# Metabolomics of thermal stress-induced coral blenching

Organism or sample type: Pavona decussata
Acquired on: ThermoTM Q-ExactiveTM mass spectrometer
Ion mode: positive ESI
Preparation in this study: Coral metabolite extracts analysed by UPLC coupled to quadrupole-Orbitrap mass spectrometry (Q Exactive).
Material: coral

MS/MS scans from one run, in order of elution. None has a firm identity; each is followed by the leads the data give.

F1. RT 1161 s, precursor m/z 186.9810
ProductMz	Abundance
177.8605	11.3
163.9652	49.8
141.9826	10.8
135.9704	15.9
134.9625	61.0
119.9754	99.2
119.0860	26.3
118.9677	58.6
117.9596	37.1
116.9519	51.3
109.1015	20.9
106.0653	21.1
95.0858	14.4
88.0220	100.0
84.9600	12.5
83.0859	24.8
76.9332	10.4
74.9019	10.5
Unknown.

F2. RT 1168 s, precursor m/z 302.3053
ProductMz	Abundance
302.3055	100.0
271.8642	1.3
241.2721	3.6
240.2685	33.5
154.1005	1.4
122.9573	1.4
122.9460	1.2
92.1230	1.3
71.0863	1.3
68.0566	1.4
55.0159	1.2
Likely formula C18H39NO2 ([M+H]+, ion C18H40NO2+). (p = 0.85).
Annotated peaks: 240.2685 C16H34N+; 302.3055 C18H40NO2+ precursor

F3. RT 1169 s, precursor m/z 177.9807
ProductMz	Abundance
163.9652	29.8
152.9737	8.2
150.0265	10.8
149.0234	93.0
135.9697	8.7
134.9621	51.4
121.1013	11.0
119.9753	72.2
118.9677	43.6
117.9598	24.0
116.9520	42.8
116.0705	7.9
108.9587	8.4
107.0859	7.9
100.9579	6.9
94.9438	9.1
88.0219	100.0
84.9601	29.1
Likely inorganic or metal-containing ion. (p = 0.80)
